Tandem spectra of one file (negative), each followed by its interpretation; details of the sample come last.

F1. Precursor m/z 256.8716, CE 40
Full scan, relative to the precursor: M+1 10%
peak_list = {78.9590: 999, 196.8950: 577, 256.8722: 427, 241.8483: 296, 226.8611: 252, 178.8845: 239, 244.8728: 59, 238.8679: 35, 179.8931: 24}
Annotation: Reads as inorganic or metal-containing ion. (p = 0.80). Observed at 889 s.

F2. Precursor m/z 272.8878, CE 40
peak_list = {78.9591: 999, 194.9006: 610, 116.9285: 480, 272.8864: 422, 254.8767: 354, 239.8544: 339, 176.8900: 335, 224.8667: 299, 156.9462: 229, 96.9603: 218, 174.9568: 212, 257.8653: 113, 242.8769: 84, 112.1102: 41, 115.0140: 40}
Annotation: Reads as inorganic or metal-containing ion. (p = 0.80). Observed at 889 s.

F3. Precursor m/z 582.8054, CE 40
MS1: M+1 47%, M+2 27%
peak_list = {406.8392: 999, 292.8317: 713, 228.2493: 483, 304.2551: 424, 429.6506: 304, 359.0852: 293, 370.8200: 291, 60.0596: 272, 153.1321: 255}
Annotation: Reads as inorganic or metal-containing ion. This scan alone may not settle the call. (p = 0.78). Observed at 889 s.

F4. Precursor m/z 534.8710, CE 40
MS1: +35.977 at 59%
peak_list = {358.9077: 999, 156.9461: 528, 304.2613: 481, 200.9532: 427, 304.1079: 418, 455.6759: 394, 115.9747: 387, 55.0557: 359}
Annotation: Reads as inorganic or metal-containing ion. (p = 0.65). Observed at 891 s.

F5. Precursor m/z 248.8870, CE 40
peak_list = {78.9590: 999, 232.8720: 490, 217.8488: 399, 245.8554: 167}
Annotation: Reads as inorganic or metal-containing ion. (p = 0.80). Observed at 891 s.

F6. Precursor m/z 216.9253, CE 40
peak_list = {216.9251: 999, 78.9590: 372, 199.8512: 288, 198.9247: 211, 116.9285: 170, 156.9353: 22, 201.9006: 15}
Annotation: Reads as inorganic or metal-containing ion. (p = 0.80) The spectrum may be mixed. Observed at 891 s.

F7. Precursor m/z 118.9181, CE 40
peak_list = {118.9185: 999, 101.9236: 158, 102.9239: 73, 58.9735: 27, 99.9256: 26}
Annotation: Reads as inorganic or metal-containing ion. (p = 0.80) The spectrum may be mixed. Observed at 891 s.

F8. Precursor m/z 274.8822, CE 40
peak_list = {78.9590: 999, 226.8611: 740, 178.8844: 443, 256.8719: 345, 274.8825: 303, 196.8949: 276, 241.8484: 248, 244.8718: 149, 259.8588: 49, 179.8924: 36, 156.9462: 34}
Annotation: Reads as inorganic or metal-containing ion. (p = 0.80). Observed at 892 s.

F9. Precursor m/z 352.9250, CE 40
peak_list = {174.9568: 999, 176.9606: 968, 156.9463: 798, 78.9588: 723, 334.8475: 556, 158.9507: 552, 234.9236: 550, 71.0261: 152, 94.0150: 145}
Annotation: Reads as inorganic or metal-containing ion. (p = 0.80). Observed at 892 s.

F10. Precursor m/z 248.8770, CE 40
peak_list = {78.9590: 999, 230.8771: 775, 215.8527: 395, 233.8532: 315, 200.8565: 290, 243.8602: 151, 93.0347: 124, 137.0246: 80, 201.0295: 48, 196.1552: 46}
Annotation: Reads as inorganic or metal-containing ion. (p = 0.80) The spectrum may be mixed. Observed at 892 s.

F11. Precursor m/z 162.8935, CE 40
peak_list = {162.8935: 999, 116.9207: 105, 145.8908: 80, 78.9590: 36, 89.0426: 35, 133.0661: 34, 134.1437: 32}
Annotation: Reads as inorganic or metal-containing ion. (p = 0.80) The spectrum may be mixed. Observed at 892 s.

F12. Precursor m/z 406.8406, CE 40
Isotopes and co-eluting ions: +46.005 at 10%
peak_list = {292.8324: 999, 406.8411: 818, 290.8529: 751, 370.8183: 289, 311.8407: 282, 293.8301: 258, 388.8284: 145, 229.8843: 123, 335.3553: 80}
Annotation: Reads as inorganic or metal-containing ion. (p = 0.80). Observed at 893 s.

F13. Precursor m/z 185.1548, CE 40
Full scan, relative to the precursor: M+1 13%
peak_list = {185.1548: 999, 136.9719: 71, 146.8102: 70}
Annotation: Best ion formula, uncertain: C11H21O2-. This scan alone may not settle the call. Observed at 893 s.

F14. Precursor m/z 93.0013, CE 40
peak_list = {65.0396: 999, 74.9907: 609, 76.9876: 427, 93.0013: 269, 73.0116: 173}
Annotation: Best ion formula, uncertain: C2H5O2S-. Another ion of the same compound would help confirm this. The spectrum may be mixed. Observed at 894 s.

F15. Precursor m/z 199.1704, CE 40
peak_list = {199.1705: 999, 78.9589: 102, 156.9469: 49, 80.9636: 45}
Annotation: Ion formula C12H23O2-; adduct and structure open. Observed at 894 s.

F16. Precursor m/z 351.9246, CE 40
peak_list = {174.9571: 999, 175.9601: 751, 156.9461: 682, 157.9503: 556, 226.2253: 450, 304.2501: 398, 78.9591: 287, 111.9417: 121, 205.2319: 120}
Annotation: Reads as inorganic or metal-containing ion. (p = 0.80). Observed at 894 s.

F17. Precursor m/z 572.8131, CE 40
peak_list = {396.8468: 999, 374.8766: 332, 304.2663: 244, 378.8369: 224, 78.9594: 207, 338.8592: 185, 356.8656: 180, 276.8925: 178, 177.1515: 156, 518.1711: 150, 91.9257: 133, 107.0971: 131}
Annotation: Reads as inorganic or metal-containing ion. (p = 0.80). Observed at 894 s.

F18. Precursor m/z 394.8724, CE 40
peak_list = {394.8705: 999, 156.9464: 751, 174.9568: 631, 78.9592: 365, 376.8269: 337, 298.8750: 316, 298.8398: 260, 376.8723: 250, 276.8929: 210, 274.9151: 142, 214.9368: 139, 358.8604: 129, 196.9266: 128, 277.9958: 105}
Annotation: Reads as inorganic or metal-containing ion. (p = 0.80) The spectrum may be mixed. Observed at 894 s.

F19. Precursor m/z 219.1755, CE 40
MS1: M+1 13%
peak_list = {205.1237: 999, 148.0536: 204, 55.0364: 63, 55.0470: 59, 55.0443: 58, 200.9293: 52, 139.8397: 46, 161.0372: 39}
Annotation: Best ion formula, uncertain: C15H23O-. Some main peaks are unassigned, so the spectrum may be mixed. Observed at 895 s.

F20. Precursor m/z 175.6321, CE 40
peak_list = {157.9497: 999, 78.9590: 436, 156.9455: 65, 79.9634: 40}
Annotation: Reads as inorganic or metal-containing ion. (p = 0.80) The spectrum may be mixed. Observed at 895 s.

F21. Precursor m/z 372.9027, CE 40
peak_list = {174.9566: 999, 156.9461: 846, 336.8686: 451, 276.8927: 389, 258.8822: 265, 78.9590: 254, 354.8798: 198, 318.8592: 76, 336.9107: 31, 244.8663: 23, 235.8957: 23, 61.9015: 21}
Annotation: Reads as inorganic or metal-containing ion. (p = 0.80). Observed at 896 s.

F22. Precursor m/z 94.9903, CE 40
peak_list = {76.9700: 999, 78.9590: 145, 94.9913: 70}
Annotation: Best ion formula, uncertain: CH4O3P-. Some main peaks are unassigned, so the spectrum may be mixed. The spectrum may be mixed. Observed at 896 s.

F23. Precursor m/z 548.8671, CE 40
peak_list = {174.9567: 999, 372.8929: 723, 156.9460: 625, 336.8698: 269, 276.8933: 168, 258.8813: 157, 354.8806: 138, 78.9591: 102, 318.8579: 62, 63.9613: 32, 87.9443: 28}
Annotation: Reads as inorganic or metal-containing ion. (p = 0.80). Observed at 896 s.

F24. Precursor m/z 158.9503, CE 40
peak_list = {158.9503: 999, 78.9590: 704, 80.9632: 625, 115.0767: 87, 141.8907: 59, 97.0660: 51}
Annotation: Reads as inorganic or metal-containing ion. (p = 0.80) The spectrum may be mixed. Observed at 896 s.

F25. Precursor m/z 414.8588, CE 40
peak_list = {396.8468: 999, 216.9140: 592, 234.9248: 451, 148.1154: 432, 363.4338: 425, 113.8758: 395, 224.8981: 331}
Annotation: Reads as inorganic or metal-containing ion. (p = 0.80). Observed at 896 s.

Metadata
Mass spectrometer: Thermo Q Exactive HF-X Orbitrap
Method: negative ion data-dependent MS/MS
Run type: pooled QC
This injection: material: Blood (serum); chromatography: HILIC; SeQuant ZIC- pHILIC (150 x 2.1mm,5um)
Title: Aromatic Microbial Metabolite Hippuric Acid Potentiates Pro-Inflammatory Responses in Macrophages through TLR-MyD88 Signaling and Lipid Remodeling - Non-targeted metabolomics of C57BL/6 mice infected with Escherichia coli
